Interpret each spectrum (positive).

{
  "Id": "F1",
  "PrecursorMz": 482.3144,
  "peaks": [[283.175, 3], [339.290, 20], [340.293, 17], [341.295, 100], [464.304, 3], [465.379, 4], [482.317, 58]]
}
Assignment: Formula: undetermined. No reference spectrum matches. It comes off at 1.8 min.

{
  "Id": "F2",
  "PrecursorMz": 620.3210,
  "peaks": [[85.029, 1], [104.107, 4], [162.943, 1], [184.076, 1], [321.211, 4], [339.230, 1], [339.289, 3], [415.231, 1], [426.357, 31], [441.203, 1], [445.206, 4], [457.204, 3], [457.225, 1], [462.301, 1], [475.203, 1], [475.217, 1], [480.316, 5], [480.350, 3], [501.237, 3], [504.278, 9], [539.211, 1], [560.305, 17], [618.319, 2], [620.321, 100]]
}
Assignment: Neutral losses: C2H4O2 to 560.305. Low-mass fragments fit 104.107 C5H14NO+. Ranked ion formulas (unconfirmed): C29H50NO13+ (score 0.10, explains 94%). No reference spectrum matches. It comes off at 1.8 min.

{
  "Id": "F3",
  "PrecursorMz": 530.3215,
  "peaks": [[104.108, 5, "C5H14NO+"], [120.967, 1], [136.932, 1], [164.009, 2], [173.021, 1], [290.954, 2], [297.256, 1, "C22H33+"], [341.300, 2], [358.297, 2, "C20H40NO4+"], [358.312, 3, "C24H40NO+"], [367.282, 3, "C22H39O4+"], [389.268, 2, "C24H37O4+"], [389.303, 21, "C25H41O3+"], [441.232, 1], [469.262, 2], [469.283, 2], [470.269, 2, "C24H41NO6P+ (C3H8O lost)"], [471.276, 11], [471.310, 1], [487.245, 4], [487.277, 5], [492.344, 1], [493.340, 1], [493.362, 1], [500.806, 1], [512.310, 12, "C27H47NO6P+ (H2O lost)"], [528.627, 1], [530.324, 100, "C27H49NO7P+ precursor"]]
}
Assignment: Tentatively the lipid LPE 22:4 (C27H48NO7P, [M+H]+). (p = 0.66). It comes off at 2.0 min.

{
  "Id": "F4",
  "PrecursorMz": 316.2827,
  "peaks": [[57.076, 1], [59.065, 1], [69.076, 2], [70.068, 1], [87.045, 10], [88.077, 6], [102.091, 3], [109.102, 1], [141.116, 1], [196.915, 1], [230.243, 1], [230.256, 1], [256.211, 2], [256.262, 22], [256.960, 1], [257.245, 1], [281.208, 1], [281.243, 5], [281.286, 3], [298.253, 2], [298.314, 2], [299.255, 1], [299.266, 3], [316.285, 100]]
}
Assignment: Neutral losses: C2H4O2 to 256.262. Ranked ion formulas (unconfirmed): C18H38NO3+ (score 0.58, explains 43%). If C18H38NO3+: peaks explained: 256.262 C16H34NO+, 109.102 C8H13+, 102.091 C5H12NO+, 88.077 C4H10NO+, 87.045 C4H7O2+. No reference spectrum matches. It comes off at 2.0 min.

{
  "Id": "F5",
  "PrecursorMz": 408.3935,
  "peaks": [[72.082, 1, "C4H10N+"], [89.062, 1], [112.113, 1, "C7H14N+"], [139.112, 1], [146.165, 1, "C7H20N3+"], [148.987, 1], [149.022, 1], [167.003, 3], [195.124, 2], [195.140, 1], [246.979, 1], [283.043, 1], [308.294, 1, "C20H38NO+"], [320.293, 15, "C21H38NO+ (C4H12N2 lost)"], [334.313, 6, "C22H40NO+ (C3H10N2 lost)"], [337.315, 1], [350.316, 1], [351.321, 1], [351.343, 1], [373.322, 1], [391.255, 2], [391.289, 2], [391.331, 2], [391.366, 19, "C25H47N2O+ (NH3 lost)"], [408.395, 100, "C25H50N3O+ precursor"]]
}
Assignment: Probably FA 18:2 amide of spermidine, C25H49N3O, as [M+H]+. (p = 0.84). It comes off at 2.2 min.

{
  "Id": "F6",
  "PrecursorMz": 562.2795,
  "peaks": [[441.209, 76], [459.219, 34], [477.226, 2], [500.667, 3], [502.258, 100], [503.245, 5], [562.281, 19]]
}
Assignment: Ranked ion formulas (unconfirmed): C25H49KNO8S+ (score 0.11, explains 93%). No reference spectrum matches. It comes off at 2.2 min.

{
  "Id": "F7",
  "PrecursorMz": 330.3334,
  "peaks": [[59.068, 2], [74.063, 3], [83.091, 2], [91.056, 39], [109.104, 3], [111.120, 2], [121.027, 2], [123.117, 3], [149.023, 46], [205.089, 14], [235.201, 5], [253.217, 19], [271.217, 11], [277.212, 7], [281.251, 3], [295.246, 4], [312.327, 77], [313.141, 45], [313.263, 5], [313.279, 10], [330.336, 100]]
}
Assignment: Best ion formula, uncertain: C20H44NO2+. It comes off at 2.4 min.

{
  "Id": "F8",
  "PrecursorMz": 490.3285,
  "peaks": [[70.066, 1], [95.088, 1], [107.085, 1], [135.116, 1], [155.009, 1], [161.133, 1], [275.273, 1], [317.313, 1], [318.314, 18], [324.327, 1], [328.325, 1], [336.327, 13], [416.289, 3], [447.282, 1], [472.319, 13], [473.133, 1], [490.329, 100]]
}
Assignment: Neutral losses: H2O to 472.319. Ranked ion formulas (unconfirmed): C27H44N3O5+ (score 0.10, explains 85%); C23H50NNaO6P+ (score 0.09, explains 85%). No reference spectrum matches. It comes off at 2.4 min.

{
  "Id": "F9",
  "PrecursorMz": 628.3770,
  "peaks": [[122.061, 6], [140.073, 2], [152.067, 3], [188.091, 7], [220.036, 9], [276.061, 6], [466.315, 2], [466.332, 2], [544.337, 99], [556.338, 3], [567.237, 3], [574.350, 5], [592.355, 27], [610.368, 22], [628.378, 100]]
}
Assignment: Neutral losses: H2O to 610.368. Low-mass fragments fit 122.061 C7H8NO+. Ranked ion formulas (unconfirmed): C31H54N3O10+ (score 0.31, explains 91%). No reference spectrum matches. It comes off at 2.6 min.

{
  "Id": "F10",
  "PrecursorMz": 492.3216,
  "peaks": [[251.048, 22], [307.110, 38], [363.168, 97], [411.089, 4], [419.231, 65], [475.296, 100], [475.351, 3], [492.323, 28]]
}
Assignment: Neutral losses: NH3 to 475.296. Ranked ion formulas (unconfirmed): C30H42N3O3+ (score 0.28, explains 89%). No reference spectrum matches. It comes off at 2.7 min.

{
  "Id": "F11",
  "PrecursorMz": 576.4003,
  "peaks": [[86.101, 1], [104.109, 1], [119.087, 2, "C9H11+"], [124.996, 1], [133.083, 1], [166.068, 1], [184.072, 15, "C5H15NO4P+"], [265.169, 1], [382.391, 3], [383.243, 2], [392.292, 2, "C20H43NO4P+"], [465.008, 1], [480.026, 1], [510.298, 1], [516.254, 1], [516.308, 1], [558.397, 16, "C30H57NO6P+ (H2O lost)"], [576.398, 100, "C30H59NO7P+ precursor"]]
}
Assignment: Probably LPC 22:2, C30H58NO7P, as [M+H]+. (p = 0.73). It comes off at 2.8 min.

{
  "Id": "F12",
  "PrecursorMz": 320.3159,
  "peaks": [[57.074, 5], [71.087, 7, "C5H11+"], [85.104, 4], [89.061, 11], [98.976, 3], [107.070, 18, "C4H11O3+"], [140.005, 3], [158.996, 5], [303.290, 100, "C18H39O3+ (NH3 lost)"], [320.312, 9]]
}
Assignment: [M+NH4]+ of C18H38O3; a weak lead is 2-(2-tetradecoxyethoxy)ethanol, CCCCCCCCCCCCCCOCCOCCO or something close to it. (p = 0.55). It comes off at 2.9 min.
Structure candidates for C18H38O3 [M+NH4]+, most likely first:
  0.55 2-(2-tetradecoxyethoxy)ethanol, CCCCCCCCCCCCCCOCCOCCO
  0.45 other

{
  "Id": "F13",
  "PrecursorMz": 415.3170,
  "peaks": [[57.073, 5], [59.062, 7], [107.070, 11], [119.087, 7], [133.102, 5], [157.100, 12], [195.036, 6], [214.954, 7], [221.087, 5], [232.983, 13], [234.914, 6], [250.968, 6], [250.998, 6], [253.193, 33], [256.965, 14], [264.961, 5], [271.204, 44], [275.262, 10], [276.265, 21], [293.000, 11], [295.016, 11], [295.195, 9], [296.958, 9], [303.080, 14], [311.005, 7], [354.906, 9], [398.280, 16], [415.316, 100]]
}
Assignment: Low-mass fragments fit 133.102 C10H13+, 107.070 C4H11O3+. Formula: undetermined. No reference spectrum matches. It comes off at 3.1 min.

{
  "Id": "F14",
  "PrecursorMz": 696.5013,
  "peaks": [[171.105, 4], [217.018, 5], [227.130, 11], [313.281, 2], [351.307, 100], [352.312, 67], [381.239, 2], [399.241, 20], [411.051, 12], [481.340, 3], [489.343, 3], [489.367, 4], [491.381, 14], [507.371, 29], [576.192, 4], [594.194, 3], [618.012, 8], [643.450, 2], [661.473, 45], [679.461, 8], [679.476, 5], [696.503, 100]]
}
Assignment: Ranked ion formulas (unconfirmed): C39H70NO9+ (score 0.37, explains 86%). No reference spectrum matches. It comes off at 3.2 min.

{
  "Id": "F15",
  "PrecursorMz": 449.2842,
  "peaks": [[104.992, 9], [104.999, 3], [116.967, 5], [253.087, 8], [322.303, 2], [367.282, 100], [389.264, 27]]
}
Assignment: Neutral losses: C2H4O2 to 389.264. Ranked ion formulas (unconfirmed): C21H41N2O8+ (score 0.20, explains 69%). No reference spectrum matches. It comes off at 3.3 min.

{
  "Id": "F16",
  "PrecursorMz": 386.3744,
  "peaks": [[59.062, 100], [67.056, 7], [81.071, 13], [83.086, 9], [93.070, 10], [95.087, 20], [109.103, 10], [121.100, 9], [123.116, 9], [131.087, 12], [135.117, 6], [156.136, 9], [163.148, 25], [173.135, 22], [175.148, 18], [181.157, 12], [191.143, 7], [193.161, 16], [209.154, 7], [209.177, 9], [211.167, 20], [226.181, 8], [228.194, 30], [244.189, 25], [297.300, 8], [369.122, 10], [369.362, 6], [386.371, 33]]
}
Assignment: Low-mass fragments fit 135.117 C10H15+, 131.087 C10H11+, 109.103 C8H13+, 93.070 C7H9+, 83.086 C6H11+, 81.071 C6H9+. Formula: undetermined. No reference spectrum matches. It comes off at 3.3 min.

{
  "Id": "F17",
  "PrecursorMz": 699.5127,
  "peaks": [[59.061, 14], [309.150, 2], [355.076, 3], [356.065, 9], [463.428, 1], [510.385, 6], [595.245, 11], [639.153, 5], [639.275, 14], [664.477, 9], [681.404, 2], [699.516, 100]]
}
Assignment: Neutral losses: H2O + NH3 to 664.477. Low-mass fragments fit 59.061 C2H7N2+. Formula: undetermined. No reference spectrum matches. It comes off at 3.4 min.

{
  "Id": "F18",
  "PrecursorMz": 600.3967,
  "peaks": [[86.097, 1], [104.107, 5, "C5H14NO+"], [109.104, 1], [128.954, 1], [497.289, 7], [541.326, 47, "C27H51NaO7P+ (C3H9N lost)"], [600.400, 100, "C30H60NNaO7P+ precursor"]]
}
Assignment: Probably LPC 22:1, C30H60NO7P, as [M+Na]+. Another ion of the same compound would help confirm this. (p = 0.79). It comes off at 3.4 min.

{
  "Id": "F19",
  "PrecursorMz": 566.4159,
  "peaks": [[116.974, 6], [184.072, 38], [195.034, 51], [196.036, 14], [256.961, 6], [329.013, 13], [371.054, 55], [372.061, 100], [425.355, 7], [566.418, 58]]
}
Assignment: Best ion formula, uncertain: C29H61NO7P+. Some main peaks are unassigned, so the spectrum may be mixed. It comes off at 3.6 min.

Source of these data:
Species: Mus musculus
Sample metadata: health: diabetic; method: positive ion mode; genotype: db/db diabetic; material: Sciatic Nerve
Study: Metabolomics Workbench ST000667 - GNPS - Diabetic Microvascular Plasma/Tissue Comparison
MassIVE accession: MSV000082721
